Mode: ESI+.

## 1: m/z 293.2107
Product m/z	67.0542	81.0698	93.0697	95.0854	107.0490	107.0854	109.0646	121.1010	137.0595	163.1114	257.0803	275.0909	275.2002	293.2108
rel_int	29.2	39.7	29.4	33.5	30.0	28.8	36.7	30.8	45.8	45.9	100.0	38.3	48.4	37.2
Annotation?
Composition C18H29O3+; not identified further. Retention time: 6.6 min.
Peak assignments: 67.0542 = C5H7+ | 81.0698 = C6H9+ | 93.0697 = C7H9+ | 95.0854 = C7H11+ | 107.0490 = C7H7O+ | 107.0854 = C8H11+ | 109.0646 = C7H9O+ | 121.1010 = C9H13+ | 137.0595 = C8H9O2+ | 163.1114 = C11H15O+ | 275.2002 = C18H27O2+ | 293.2108 = precursor

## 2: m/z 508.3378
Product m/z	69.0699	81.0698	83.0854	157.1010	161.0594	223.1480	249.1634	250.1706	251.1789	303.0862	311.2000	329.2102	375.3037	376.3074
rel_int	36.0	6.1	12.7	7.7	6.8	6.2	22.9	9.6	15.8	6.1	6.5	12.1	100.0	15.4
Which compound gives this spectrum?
Fragments with one fitting formula: 157.1010 C12H13+, 83.0854 C6H11+, 81.0698 C6H9+, 69.0699 C5H9+. Formula candidates: C25H51NO7P+ (87% of fragment height). Retention time: 6.6 min.

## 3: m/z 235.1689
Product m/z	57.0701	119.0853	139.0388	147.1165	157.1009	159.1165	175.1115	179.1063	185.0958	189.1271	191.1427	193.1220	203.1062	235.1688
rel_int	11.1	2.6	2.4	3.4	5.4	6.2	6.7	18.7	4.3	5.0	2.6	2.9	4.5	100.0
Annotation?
[M+H]+ of C15H22O2; best candidate, uncertain: 3,5-Ditert-butyl-4-hydroxybenzaldehyde, CC(C)(C)c1cc(C=O)cc(C(C)(C)C)c1O. Retention time: 6.6 min.
Ranked candidates for C15H22O2 [M+H]+: 3,5-Ditert-butyl-4-hydroxybenzaldehyde, CC(C)(C)c1cc(C=O)cc(C(C)(C)C)c1O 0.60 | 3,5-Di-tert-butylsalicylaldehyde, CC(C)(C)c1cc(C=O)c(O)c(C(C)(C)C)c1 0.08 | 3,5-ditert-butyl-2-methylcyclohexa-2,5-diene-1,4-dione, CC1=C(C(C)(C)C)C(=O)C(C(C)(C)C)=CC1=O 0.03 | none of these 0.29
Peak assignments: 57.0701 = C4H9+ | 119.0853 = C9H11+ | 147.1165 = C11H15+ | 157.1009 = C12H13+ | 159.1165 = C12H15+ | 175.1115 = C12H15O+ | 179.1063 = C11H15O2+ | 189.1271 = C13H17O+ | 191.1427 = C13H19O+ | 193.1220 = C12H17O2+ | 235.1688 = precursor

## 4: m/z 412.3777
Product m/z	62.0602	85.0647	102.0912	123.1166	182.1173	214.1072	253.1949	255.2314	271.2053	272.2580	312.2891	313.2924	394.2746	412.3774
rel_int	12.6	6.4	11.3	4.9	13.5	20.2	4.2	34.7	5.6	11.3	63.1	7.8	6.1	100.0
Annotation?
Best ion formula, uncertain: C25H50NO3+. Retention time: 6.6 min.
Ranked candidates for C25H49NO3 [M+H]+: CCCCCCCCCCCCCC(=O)OCCN1C(C)(C)CC(O)CC1(C)C (in silico) 0.15 | none of these 0.85
Peak assignments: 62.0602 = C2H8NO+ | 85.0647 = C5H9O+ | 102.0912 = C5H12NO+ | 123.1166 = C9H15+ | 182.1173 = C10H16NO2+ | 255.2314 = C16H31O2+ | 272.2580 = C16H34NO2+ | 312.2891 = C19H38NO2+ | 412.3774 = precursor

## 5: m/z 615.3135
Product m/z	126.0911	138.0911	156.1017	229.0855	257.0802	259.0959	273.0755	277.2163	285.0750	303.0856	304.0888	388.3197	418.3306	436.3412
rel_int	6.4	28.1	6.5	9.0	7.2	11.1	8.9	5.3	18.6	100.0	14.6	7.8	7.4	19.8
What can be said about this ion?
C34H47O10+; most likely C34H46O10 as [M+H]+. No structure assigned. This ion alone may not settle the call. Retention time: 6.7 min.
Peak assignments: 229.0855 = C14H13O3+ | 257.0802 = C15H13O4+ | 259.0959 = C15H15O4+ | 273.0755 = C15H13O5+ | 277.2163 = C18H29O2+ | 285.0750 = C16H13O5+ | 303.0856 = C16H15O6+

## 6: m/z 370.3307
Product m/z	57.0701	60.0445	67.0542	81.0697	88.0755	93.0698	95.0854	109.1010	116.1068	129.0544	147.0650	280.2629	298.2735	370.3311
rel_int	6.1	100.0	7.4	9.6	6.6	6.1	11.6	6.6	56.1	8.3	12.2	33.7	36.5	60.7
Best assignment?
Likely the lipid Cer 22:1;O2 (C22H43NO3, [M+H]+). Retention time: 6.7 min.
Peak assignments: 57.0701 = C4H9+ | 60.0445 = C2H6NO+ | 67.0542 = C5H7+ | 81.0697 = C6H9+ | 88.0755 = C4H10NO+ | 93.0698 = C7H9+ | 95.0854 = C7H11+ | 109.1010 = C8H13+ | 116.1068 = C6H14NO+ | 129.0544 = C6H9O3+ | 280.2629 = C18H34NO+ | 298.2735 = C18H36NO2+ | 370.3311 = precursor

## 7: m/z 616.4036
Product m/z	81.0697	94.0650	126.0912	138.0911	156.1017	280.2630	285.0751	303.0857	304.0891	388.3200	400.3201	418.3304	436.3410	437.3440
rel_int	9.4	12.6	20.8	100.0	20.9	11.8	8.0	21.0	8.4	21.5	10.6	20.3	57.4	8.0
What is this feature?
C32H58NO10+; most likely C32H57NO10 as [M+H]+. No structure assigned. Retention time: 6.7 min.
Peak assignments: 81.0697 = C6H9+ | 94.0650 = C6H8N+ | 126.0912 = C7H12NO+ | 138.0911 = C8H12NO+ | 156.1017 = C8H14NO2+ | 280.2630 = C18H34NO+ | 285.0751 = C16H13O5+ | 303.0857 = C16H15O6+ | 388.3200 = C25H42NO2+ | 418.3304 = C26H44NO3+ | 436.3410 = C26H46NO4+

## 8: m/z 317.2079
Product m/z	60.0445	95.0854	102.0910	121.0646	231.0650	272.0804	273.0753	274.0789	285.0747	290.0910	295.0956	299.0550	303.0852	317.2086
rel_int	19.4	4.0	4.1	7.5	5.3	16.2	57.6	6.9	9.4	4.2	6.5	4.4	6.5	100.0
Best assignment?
Best ion formula, uncertain: C18H30NaO3+. A better scan would help confirm this. Retention time: 6.7 min.

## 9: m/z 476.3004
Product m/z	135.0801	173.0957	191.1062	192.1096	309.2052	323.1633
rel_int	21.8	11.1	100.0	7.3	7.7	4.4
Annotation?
Likely CCCCOCCOCC(O)COc1ccc(C(C)(C)c2ccc(OCC3CO3)cc2)cc1 (C27H38O6, [M+NH4]+). Likely class: Benzene and substituted derivatives. Retention time: 6.7 min.
Ranked candidates for C27H38O6 [M+NH4]+: CCCCOCCOCC(O)COc1ccc(C(C)(C)c2ccc(OCC3CO3)cc2)cc1 0.78 | none of these 0.22
Peak assignments: 135.0801 = C9H11O+ | 173.0957 = C12H13O+ | 191.1062 = C12H15O2+ from *C(C)(C)c1ccc(OCC2CO2)cc1 | 309.2052 = C18H29O4+ from *C(C)(C)c1ccc(OCC(O)COCCOCCCC)cc1

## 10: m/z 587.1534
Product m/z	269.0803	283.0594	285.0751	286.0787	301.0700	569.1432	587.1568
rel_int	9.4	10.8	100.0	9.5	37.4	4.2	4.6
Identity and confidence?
C32H27O11+; most likely C32H26O11 as [M+H]+. No structure assigned. Retention time: 6.7 min.
Peak assignments: 269.0803 = C16H13O4+ | 283.0594 = C16H11O5+ | 285.0751 = C16H13O5+ | 301.0700 = C16H13O6+ | 569.1432 = C32H25O10+ | 587.1568 = precursor

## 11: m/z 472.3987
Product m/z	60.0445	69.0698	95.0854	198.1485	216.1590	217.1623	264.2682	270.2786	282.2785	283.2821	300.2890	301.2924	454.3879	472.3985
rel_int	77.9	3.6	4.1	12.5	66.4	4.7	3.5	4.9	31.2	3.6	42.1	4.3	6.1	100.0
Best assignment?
A weak lead: Cer 27:1;O4, C27H53NO5, [M+H]+. Retention time: 6.7 min.
Peak assignments: 60.0445 = C2H6NO+ | 69.0698 = C5H9+ | 95.0854 = C7H11+ | 198.1485 = C11H20NO2+ | 216.1590 = C11H22NO3+ | 264.2682 = C18H34N+ | 270.2786 = C17H36NO+ | 282.2785 = C18H36NO+ | 300.2890 = C18H38NO2+ | 454.3879 = C27H52NO4+ | 472.3985 = precursor

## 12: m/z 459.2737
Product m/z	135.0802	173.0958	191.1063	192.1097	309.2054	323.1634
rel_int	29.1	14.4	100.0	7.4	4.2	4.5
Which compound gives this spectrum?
Likely CCCCOCCOCC(O)COc1ccc(C(C)(C)c2ccc(OCC3CO3)cc2)cc1 (C27H38O6, [M+H]+). Likely class: Benzene and substituted derivatives. Retention time: 6.7 min.
Ranked candidates for C27H38O6 [M+H]+: CCCCOCCOCC(O)COc1ccc(C(C)(C)c2ccc(OCC3CO3)cc2)cc1 0.71 | none of these 0.29
Peak assignments: 135.0802 = C9H11O+ | 173.0958 = C12H13O+ | 191.1063 = C12H15O2+ from *C(C)(C)c1ccc(OCC2CO2)cc1 | 309.2054 = C18H29O4+ from *C(C)(C)c1ccc(OCC(O)COCCOCCCC)cc1

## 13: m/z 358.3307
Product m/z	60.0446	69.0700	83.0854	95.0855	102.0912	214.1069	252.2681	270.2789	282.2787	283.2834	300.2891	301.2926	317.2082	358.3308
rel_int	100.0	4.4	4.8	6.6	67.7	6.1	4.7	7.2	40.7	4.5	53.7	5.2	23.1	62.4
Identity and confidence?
C21H44NO3+; most likely C21H43NO3 as [M+H]+. No structure assigned. A better scan would help confirm this. Retention time: 6.7 min.
Peak assignments: 60.0446 = C2H6NO+ | 69.0700 = C5H9+ | 83.0854 = C6H11+ | 95.0855 = C7H11+ | 102.0912 = C5H12NO+ | 252.2681 = C17H34N+ | 270.2789 = C17H36NO+ | 282.2787 = C18H36NO+ | 300.2891 = C18H38NO2+ | 358.3308 = precursor

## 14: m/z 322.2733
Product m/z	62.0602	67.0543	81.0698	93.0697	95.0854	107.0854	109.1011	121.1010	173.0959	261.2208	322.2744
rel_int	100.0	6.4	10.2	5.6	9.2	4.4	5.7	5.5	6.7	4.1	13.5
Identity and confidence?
A weak lead: NAE 18:3, C20H35NO2, [M+H]+. Retention time: 6.7 min.
Peak assignments: 62.0602 = C2H8NO+ | 67.0543 = C5H7+ | 81.0698 = C6H9+ | 93.0697 = C7H9+ | 95.0854 = C7H11+ | 107.0854 = C8H11+ | 109.1011 = C8H13+ | 121.1010 = C9H13+ | 173.0959 = C12H13O+ | 261.2208 = C18H29O+ | 322.2744 = precursor

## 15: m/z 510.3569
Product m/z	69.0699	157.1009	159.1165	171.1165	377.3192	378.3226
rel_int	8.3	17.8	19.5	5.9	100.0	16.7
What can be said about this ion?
Best ion formula, uncertain: C32H48NO4+. Retention time: 6.7 min.
Peak assignments: 69.0699 = C5H9+ | 157.1009 = C12H13+ | 159.1165 = C12H15+ | 171.1165 = C13H15+ | 377.3192 = C28H41+

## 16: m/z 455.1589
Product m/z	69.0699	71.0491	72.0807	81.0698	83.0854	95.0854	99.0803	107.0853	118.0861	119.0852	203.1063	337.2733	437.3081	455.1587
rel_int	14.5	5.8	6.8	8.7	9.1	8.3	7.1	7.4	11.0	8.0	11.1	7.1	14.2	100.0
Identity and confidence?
C24H29ClNaO5+; most likely C24H29ClO5 as [M+Na]+. No structure assigned. A better scan would help confirm this. Retention time: 6.8 min.
Peak assignments: 69.0699 = C5H9+ | 71.0491 = C4H7O+ | 81.0698 = C6H9+ | 83.0854 = C6H11+ | 95.0854 = C7H11+ | 99.0803 = C6H11O+ | 107.0853 = C8H11+ | 119.0852 = C9H11+ | 203.1063 = C13H15O2+ | 455.1587 = precursor

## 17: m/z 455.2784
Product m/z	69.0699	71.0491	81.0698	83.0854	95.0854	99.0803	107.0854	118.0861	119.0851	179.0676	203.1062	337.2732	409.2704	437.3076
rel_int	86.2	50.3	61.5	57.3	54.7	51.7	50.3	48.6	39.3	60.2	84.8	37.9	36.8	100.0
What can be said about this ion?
Composition C28H39O5+; not identified further. A better scan would help confirm this. Retention time: 6.8 min.
Peak assignments: 69.0699 = C5H9+ | 71.0491 = C4H7O+ | 81.0698 = C6H9+ | 83.0854 = C6H11+ | 95.0854 = C7H11+ | 99.0803 = C6H11O+ | 107.0854 = C8H11+ | 119.0851 = C9H11+ | 203.1062 = C13H15O2+

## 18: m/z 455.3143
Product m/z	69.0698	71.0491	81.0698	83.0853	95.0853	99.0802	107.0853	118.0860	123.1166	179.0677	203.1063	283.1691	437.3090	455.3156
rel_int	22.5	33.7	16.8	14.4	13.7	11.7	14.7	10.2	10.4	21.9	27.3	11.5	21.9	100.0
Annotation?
Composition C29H43O4+; not identified further. A better scan would help confirm this. Retention time: 6.8 min.
Peak assignments: 69.0698 = C5H9+ | 71.0491 = C4H7O+ | 81.0698 = C6H9+ | 83.0853 = C6H11+ | 95.0853 = C7H11+ | 99.0802 = C6H11O+ | 107.0853 = C8H11+ | 123.1166 = C9H15+ | 203.1063 = C13H15O2+ | 283.1691 = C19H23O2+ | 455.3156 = precursor

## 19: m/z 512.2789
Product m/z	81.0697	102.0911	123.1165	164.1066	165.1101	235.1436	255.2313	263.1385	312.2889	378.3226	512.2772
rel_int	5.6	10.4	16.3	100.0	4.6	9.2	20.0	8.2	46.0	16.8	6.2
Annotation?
Fragments with one fitting formula: 164.1066 C10H14NO+, 123.1165 C9H15+, 102.0911 C5H12NO+, 81.0697 C6H9+. Retention time: 6.8 min.

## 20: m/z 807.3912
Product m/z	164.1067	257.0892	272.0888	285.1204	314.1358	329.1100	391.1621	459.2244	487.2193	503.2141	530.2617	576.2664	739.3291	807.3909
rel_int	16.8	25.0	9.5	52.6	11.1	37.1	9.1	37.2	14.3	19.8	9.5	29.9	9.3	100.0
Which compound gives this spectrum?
Mass differences fit C5H8 to 739.3291. Fragments with one fitting formula: 164.1067 C10H14NO+. Retention time: 6.8 min.

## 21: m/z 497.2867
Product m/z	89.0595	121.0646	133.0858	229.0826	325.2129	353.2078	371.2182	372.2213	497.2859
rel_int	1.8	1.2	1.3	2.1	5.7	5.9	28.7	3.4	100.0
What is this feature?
C28H42NaO6+; most likely C28H42O6 as [M+Na]+. No structure assigned. Likely class: Prenol lipids. Retention time: 6.8 min.
Peak assignments: 121.0646 = C8H9O+ | 229.0826 = C12H14NaO3+ | 325.2129 = C20H30NaO2+ | 353.2078 = C21H30NaO3+ | 371.2182 = C21H32NaO4+ | 497.2859 = precursor

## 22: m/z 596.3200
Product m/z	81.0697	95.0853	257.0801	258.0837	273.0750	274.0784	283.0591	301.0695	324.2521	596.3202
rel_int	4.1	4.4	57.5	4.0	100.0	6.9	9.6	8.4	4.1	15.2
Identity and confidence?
Best ion formula, uncertain: C34H46NO8+. A better scan would help confirm this. Retention time: 6.9 min.
Peak assignments: 81.0697 = C6H9+ | 95.0853 = C7H11+ | 257.0801 = C15H13O4+ | 273.0750 = C15H13O5+ | 283.0591 = C16H11O5+ | 301.0695 = C16H13O6+ | 324.2521 = C19H34NO3+ | 596.3202 = precursor

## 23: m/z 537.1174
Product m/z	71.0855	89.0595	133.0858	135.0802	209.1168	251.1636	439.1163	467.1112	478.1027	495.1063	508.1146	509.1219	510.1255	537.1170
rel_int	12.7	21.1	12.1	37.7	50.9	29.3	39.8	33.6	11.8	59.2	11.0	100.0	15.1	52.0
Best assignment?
Mass differences fit CO to 509.1219, C2H2O to 495.1063. Fragments with one fitting formula: 135.0802 C9H11O+, 133.0858 C6H13O3+, 89.0595 C4H9O2+, 71.0855 C5H11+. Commonly read as 89.0595 (polyethylene glycol unit), though other structures fit. Formula candidates: C31H21O9+ (80% of fragment height); C26H26NaO9S+ (85% of fragment height). Retention time: 6.9 min.

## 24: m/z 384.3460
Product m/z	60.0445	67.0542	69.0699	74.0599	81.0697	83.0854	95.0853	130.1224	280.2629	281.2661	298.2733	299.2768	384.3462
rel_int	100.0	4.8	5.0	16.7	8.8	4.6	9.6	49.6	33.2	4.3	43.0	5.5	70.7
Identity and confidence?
A weak lead: Cer 23:1;O2, C23H45NO3, [M+H]+. Retention time: 6.9 min.
Peak assignments: 60.0445 = C2H6NO+ | 67.0542 = C5H7+ | 69.0699 = C5H9+ | 74.0599 = C3H8NO+ | 81.0697 = C6H9+ | 83.0854 = C6H11+ | 95.0853 = C7H11+ | 130.1224 = C7H16NO+ | 280.2629 = C18H34NO+ | 298.2733 = C18H36NO2+ | 384.3462 = precursor

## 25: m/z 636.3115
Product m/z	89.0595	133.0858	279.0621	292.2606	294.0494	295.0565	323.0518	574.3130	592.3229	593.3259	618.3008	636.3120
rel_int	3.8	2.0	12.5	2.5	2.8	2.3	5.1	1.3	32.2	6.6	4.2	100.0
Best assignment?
Mass differences fit H2O to 618.3008, CO2 to 592.3229. Formula candidates: C29H51NO12P+ (85% of fragment height); C34H47NNaO9+ (90% of fragment height). Top candidate: [M+H]+ of C29H50NO12P. Under C29H51NO12P+: main product ions: 618.3008 C29H49NO11P+, 592.3229 C28H51NO10P+, 574.3130 C28H49NO9P+, 323.0518 C11H16O9P+, 295.0565 C10H16O8P+, 279.0621 C10H16O7P+, 133.0858 C6H13O3+, 89.0595 C4H9O2+. Retention time: 6.9 min.

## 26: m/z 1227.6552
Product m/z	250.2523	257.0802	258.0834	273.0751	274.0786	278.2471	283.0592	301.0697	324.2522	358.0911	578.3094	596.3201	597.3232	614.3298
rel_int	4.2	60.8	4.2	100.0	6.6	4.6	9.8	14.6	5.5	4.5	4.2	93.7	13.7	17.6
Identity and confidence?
Best ion formula, uncertain: C68H95N2O18+. Retention time: 6.9 min.
Peak assignments: 250.2523 = C17H32N+ | 257.0802 = C15H13O4+ | 273.0751 = C15H13O5+ | 278.2471 = C18H32NO+ | 283.0592 = C16H11O5+ | 301.0697 = C16H13O6+ | 324.2522 = C19H34NO3+ | 358.0911 = C18H16NO7+

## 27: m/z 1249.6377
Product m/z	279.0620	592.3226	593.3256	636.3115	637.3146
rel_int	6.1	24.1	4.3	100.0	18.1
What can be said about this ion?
Best ion formula, uncertain: C68H94N2NaO18+. This ion alone may not settle the call. Some main peaks are unassigned, so the spectrum may be mixed. Retention time: 6.9 min.

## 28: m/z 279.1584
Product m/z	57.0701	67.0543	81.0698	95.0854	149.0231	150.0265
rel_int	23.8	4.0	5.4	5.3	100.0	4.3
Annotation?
Tentatively Dibutyl phthalate, CCCCOC(=O)c1ccccc1C(=O)OCCCC or a related isomer (C16H22O4, [M+H]+). Likely class: Benzene and substituted derivatives. Retention time: 6.9 min.
Ranked candidates for C16H22O4 [M+H]+: Dibutyl phthalate, CCCCOC(=O)c1ccccc1C(=O)OCCCC 0.66 | Diisobutyl phthalate, CC(C)COC(=O)c1ccccc1C(=O)OCC(C)C 0.06 | none of these 0.28
Peak assignments: 57.0701 = C4H9+ | 67.0543 = C5H7+ | 81.0698 = C6H9+ | 95.0854 = C7H11+ | 149.0231 = C8H5O3+

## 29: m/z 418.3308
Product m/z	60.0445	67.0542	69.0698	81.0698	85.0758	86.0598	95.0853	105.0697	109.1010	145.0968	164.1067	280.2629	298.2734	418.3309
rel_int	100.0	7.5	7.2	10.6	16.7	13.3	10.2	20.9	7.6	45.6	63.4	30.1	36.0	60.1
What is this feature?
Fragments with one fitting formula: 164.1067 C10H14NO+, 145.0968 C6H13N2O2+, 109.1010 C8H13+, 105.0697 C8H9+, 95.0853 C7H11+, 86.0598 C4H8NO+, 85.0758 C4H9N2+, 81.0698 C6H9+, 69.0698 C5H9+, 67.0542 C5H7+, 60.0445 C2H6NO+. Retention time: 6.9 min.

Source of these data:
Species: Alternaria
MS platform: Q Exactive
Preparation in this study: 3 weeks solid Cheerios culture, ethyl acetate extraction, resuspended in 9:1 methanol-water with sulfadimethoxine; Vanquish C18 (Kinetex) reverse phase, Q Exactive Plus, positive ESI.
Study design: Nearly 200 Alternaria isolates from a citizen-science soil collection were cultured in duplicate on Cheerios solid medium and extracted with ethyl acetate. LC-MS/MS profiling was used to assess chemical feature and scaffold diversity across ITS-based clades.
Extract: ethyl acetate
Material: fungal culture extract
Method: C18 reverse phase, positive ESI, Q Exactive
Time: 3 weeks
Data set: Chemical and Genetic Fungal Diversity
MassIVE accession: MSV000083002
